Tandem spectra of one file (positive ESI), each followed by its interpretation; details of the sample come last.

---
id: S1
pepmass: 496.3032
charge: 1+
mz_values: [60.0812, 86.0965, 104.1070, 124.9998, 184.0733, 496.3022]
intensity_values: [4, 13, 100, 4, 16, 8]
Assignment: Probably PC 15:0, C23H46NO8P, as [M+H]+. Eluted at 285 s.
Annotated peaks: 496.3022 C23H47NO8P+ (precursor); 184.0733 C5H15NO4P+; 124.9998 C2H6O4P+; 104.1070 C5H14NO+; 86.0965 C5H12N+; 60.0812 C3H10N+

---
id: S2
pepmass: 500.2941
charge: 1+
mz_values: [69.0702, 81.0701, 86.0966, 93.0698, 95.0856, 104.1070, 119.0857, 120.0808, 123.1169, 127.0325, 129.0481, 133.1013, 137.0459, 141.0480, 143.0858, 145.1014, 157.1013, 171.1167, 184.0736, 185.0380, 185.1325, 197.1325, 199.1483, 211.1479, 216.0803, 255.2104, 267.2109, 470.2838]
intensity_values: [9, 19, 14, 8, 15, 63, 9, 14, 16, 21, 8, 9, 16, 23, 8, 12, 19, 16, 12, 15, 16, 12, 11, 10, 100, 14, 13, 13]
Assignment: Precursor loses CH2O to 470.2838. Tentative formulas, best first: C28H42N3O3S+, score 0.58. If right, neutral C28H41N3O3S, [M+H]+. If C28H42N3O3S+: assigned ions: 470.2838 C27H40N3O2S+, 267.2109 C20H27+, 255.2104 C19H27+, 211.1479 C16H19+, 199.1483 C15H19+, 197.1325 C15H17+, 185.1325 C14H17+, 171.1167 C13H15+, 157.1013 C12H13+, 145.1014 C11H13+, 143.0858 C11H11+, 141.0480 C6H9N2S+, 133.1013 C10H13+, 129.0481 C5H9N2S+, 127.0325 C5H7N2S+, 123.1169 C9H15+, 120.0808 C8H10N+, 119.0857 C9H11+, 104.1070 C5H14NO+, 95.0856 C7H11+, 93.0698 C7H9+, 86.0966 C5H12N+, 81.0701 C6H9+, 69.0702 C5H9+. Eluted at 286 s.

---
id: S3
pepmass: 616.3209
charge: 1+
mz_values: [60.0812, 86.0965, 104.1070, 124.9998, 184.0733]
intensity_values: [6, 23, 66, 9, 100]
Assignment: Small ions: 104.1070 C5H14NO+, 86.0965 C5H12N+, 60.0812 C3H10N+. Tentative formulas, best first: C30H47N3NaO9+, score 0.13. Eluted at 288 s.

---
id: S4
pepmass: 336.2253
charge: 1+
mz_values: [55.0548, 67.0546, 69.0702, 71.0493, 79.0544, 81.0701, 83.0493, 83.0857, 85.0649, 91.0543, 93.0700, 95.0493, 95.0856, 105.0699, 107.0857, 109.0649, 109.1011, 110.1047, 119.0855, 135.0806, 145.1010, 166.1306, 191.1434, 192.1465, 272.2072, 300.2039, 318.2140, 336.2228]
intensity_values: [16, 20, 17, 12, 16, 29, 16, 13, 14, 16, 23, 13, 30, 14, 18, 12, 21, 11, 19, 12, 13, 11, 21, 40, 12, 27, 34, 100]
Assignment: Precursor loses H2O to 318.2140, 2 H2O to 300.2039. Small ions: 135.0806 C9H11O+, 119.0855 C9H11+, 109.1011 C8H13+, 109.0649 C7H9O+, 107.0857 C8H11+, 105.0699 C8H9+, 95.0856 C7H11+, 95.0493 C6H7O+, 93.0700 C7H9+, 91.0543 C7H7+, 85.0649 C5H9O+, 83.0857 C6H11+, 83.0493 C5H7O+, 81.0701 C6H9+, 79.0544 C6H7+, 71.0493 C4H7O+, 69.0702 C5H9+, 67.0546 C5H7+, 55.0548 C4H7+. Eluted at 288 s.

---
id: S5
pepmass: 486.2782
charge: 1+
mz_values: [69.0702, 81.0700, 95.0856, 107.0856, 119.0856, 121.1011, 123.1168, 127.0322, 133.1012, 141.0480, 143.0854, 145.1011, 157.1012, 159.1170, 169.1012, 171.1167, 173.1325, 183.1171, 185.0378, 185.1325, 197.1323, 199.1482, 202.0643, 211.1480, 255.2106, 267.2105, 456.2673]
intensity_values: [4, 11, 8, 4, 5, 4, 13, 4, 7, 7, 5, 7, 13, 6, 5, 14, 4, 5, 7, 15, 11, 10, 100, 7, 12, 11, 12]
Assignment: Precursor loses CH2O to 456.2673. Tentative formulas, best first: C27H40N3O3S+, score 0.73. If right, neutral C27H39N3O3S, [M+H]+. If C27H40N3O3S+: assigned ions: 456.2673 C26H38N3O2S+, 267.2105 C20H27+, 255.2106 C19H27+, 211.1480 C16H19+, 199.1482 C15H19+, 197.1323 C15H17+, 185.1325 C14H17+, 183.1171 C14H15+, 173.1325 C13H17+, 171.1167 C13H15+, 169.1012 C13H13+, 159.1170 C12H15+, 157.1012 C12H13+, 145.1011 C11H13+, 143.0854 C11H11+, 141.0480 C6H9N2S+, 133.1012 C10H13+, 127.0322 C5H7N2S+, 123.1168 C9H15+, 121.1011 C9H13+, 119.0856 C9H11+, 107.0856 C8H11+, 95.0856 C7H11+, 81.0700 C6H9+, 69.0702 C5H9+. Eluted at 290 s.

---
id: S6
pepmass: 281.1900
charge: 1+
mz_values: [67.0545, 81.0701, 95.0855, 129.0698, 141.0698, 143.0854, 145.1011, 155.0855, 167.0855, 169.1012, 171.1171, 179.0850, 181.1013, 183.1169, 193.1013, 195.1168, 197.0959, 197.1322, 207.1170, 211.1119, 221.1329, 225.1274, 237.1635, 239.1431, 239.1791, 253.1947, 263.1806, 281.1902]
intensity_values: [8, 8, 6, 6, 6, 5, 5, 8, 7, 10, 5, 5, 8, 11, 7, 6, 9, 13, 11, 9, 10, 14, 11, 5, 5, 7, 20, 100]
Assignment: Composition C20H25O+; not identified further. Eluted at 291 s.
Annotated peaks: 281.1902 C20H25O+ (precursor); 253.1947 C19H25+ (CO lost); 239.1791 C18H23+ (C2H2O lost); 239.1431 C17H19O+ (C3H6 lost); 237.1635 C18H21+ (C2H4O lost); 225.1274 C16H17O+ (C4H8 lost); 221.1329 C17H17+ (C3H8O lost); 211.1119 C15H15O+ (C5H10 lost); 207.1170 C16H15+ (C4H10O lost); 197.1322 C15H17+ (C5H8O lost); 197.0959 C14H13O+ (C6H12 lost); 195.1168 C15H15+ (C5H10O lost); 193.1013 C15H13+ (C5H12O lost); 183.1169 C14H15+ (C6H10O lost); 181.1013 C14H13+; 179.0850 C14H11+; 171.1171 C13H15+; 169.1012 C13H13+; 167.0855 C13H11+; 155.0855 C12H11+; 145.1011 C11H13+; 143.0854 C11H11+; 141.0698 C11H9+; 129.0698 C10H9+; 95.0855 C7H11+; 81.0701 C6H9+; 67.0545 C5H7+

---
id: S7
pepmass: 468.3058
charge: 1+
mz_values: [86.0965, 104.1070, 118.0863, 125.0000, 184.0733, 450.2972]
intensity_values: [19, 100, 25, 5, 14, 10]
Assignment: Tentative formulas, best first: C24H42N3O6+, score 0.72. If right, neutral C24H41N3O6, [M+H]+. If C24H42N3O6+: fragments: 450.2972 C24H40N3O5+, 118.0863 C5H12NO2+, 104.1070 C5H14NO+, 86.0965 C5H12N+. Eluted at 294 s.

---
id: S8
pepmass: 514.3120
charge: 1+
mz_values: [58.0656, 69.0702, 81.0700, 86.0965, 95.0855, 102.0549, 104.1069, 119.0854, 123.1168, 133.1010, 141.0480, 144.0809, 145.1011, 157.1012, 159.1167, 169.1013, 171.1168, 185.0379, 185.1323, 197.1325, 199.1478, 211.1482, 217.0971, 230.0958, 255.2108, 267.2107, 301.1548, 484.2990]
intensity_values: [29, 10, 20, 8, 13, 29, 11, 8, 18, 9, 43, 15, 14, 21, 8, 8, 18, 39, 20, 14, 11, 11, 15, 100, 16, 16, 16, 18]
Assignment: Small ions: 171.1168 C13H15+, 169.1013 C13H13+, 159.1167 C12H15+, 157.1012 C12H13+, 145.1011 C11H13+, 144.0809 C10H10N+, 133.1010 C10H13+, 123.1168 C9H15+, 119.0854 C9H11+, 104.1069 C5H14NO+, 102.0549 C4H8NO2+, 95.0855 C7H11+, 86.0965 C5H12N+, 81.0700 C6H9+, 69.0702 C5H9+, 58.0656 C3H8N+. Eluted at 295 s.

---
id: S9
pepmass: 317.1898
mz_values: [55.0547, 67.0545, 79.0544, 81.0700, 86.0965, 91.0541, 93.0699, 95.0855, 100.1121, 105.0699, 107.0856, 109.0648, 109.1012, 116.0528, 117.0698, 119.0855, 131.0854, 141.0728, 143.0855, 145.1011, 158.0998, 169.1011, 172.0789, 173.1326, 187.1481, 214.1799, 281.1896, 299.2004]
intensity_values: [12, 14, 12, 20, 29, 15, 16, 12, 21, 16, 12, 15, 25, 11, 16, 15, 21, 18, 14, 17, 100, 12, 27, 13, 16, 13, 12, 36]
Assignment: Small ions: 173.1326 C13H17+, 169.1011 C13H13+, 145.1011 C11H13+, 143.0855 C11H11+, 131.0854 C10H11+, 119.0855 C9H11+, 117.0698 C9H9+, 109.1012 C8H13+, 109.0648 C7H9O+, 107.0856 C8H11+, 105.0699 C8H9+, 100.1121 C6H14N+, 95.0855 C7H11+, 93.0699 C7H9+, 91.0541 C7H7+, 86.0965 C5H12N+, 81.0700 C6H9+, 79.0544 C6H7+, 67.0545 C5H7+, 55.0547 C4H7+. Eluted at 296 s.

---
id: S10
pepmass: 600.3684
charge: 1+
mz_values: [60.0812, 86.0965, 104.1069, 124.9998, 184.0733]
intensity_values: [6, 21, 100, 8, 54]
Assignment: Tentative formulas, best first: C38H50NO5+, score 0.88. If C38H50NO5+: assigned ions: 104.1069 C5H14NO+, 86.0965 C5H12N+, 60.0812 C3H10N+. Eluted at 302 s.

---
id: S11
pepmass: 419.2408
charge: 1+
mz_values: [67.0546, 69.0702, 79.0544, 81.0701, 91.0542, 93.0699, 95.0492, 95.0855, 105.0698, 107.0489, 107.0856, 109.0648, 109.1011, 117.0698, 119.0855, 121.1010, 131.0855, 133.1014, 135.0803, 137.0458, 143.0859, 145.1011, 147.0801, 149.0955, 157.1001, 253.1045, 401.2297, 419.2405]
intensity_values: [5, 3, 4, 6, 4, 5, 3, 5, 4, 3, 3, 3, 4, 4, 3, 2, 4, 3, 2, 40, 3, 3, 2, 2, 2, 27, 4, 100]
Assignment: Tentative composition C22H36NaO6+. This ion alone may not settle the call. Eluted at 316 s.
Annotated peaks: 419.2405 C22H36NaO6+ (precursor); 401.2297 C22H34NaO5+ (H2O lost); 253.1045 C11H18NaO5+; 149.0955 C10H13O+; 147.0801 C10H11O+; 145.1011 C11H13+; 143.0859 C11H11+; 135.0803 C9H11O+; 133.1014 C10H13+; 131.0855 C10H11+; 121.1010 C9H13+; 119.0855 C9H11+; 117.0698 C9H9+; 109.1011 C8H13+; 109.0648 C7H9O+; 107.0856 C8H11+; 107.0489 C7H7O+; 105.0698 C8H9+; 95.0855 C7H11+; 95.0492 C6H7O+; 93.0699 C7H9+; 91.0542 C7H7+; 81.0701 C6H9+; 79.0544 C6H7+; 69.0702 C5H9+; 67.0546 C5H7+

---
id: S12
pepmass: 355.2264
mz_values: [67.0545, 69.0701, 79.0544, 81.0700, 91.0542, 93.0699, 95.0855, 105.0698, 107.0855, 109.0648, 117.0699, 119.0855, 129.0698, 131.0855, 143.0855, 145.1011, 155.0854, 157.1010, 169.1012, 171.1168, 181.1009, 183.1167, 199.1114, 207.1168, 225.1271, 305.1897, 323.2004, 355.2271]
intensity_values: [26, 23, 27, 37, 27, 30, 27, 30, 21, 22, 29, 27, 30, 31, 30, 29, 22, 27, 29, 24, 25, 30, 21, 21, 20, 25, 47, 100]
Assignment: Tentative composition C23H31O3+. Eluted at 320 s.
Annotated peaks: 355.2271 C23H31O3+ (precursor); 323.2004 C22H27O2+ (CH4O lost); 305.1897 C22H25O+ (CH6O2 lost); 225.1271 C16H17O+; 207.1168 C16H15+; 199.1114 C14H15O+; 183.1167 C14H15+; 181.1009 C14H13+; 171.1168 C13H15+; 169.1012 C13H13+; 157.1010 C12H13+; 155.0854 C12H11+; 145.1011 C11H13+; 143.0855 C11H11+; 131.0855 C10H11+; 129.0698 C10H9+; 119.0855 C9H11+; 117.0699 C9H9+; 109.0648 C7H9O+; 107.0855 C8H11+; 105.0698 C8H9+; 95.0855 C7H11+; 93.0699 C7H9+; 91.0542 C7H7+; 81.0700 C6H9+; 79.0544 C6H7+; 69.0701 C5H9+; 67.0545 C5H7+

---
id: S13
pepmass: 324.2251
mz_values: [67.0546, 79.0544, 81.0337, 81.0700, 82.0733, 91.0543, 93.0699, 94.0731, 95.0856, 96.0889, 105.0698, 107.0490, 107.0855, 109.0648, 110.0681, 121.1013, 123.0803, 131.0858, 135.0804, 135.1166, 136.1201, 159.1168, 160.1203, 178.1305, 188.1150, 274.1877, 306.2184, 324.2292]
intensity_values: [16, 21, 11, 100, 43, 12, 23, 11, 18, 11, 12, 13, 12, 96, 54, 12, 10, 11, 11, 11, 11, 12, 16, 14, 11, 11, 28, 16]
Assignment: Composition C19H31O4+; not identified further. What was isolated is the M+1 isotope of that ion. Eluted at 323 s.

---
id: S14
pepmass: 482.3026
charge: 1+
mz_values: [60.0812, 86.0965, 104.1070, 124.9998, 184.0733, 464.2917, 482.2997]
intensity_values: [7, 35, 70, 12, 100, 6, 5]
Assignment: Tentative formulas, best first: C26H45NO5P+, score 0.65. If right, neutral C26H44NO5P, [M+H]+. If C26H45NO5P+: main product ions: 464.2917 C26H43NO4P+, 184.0733 C5H15NO4P+, 124.9998 C2H6O4P+, 104.1070 C5H14NO+, 86.0965 C5H12N+, 60.0812 C3H10N+. Eluted at 328 s.

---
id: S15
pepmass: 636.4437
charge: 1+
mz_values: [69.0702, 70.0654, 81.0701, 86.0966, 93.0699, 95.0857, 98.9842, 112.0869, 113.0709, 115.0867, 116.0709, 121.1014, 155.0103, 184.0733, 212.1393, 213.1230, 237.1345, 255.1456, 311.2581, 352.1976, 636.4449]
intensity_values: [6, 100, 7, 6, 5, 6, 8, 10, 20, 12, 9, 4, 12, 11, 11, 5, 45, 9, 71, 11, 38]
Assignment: Small ions: 116.0709 C5H10NO2+, 115.0867 C5H11N2O+, 113.0709 C5H9N2O+, 112.0869 C5H10N3+, 95.0857 C7H11+, 93.0699 C7H9+, 86.0966 C5H12N+, 81.0701 C6H9+, 70.0654 C4H8N+, 69.0702 C5H9+. Eluted at 331 s.

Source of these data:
Source given for the study: environmental samples
Instrument: Q Exactive
This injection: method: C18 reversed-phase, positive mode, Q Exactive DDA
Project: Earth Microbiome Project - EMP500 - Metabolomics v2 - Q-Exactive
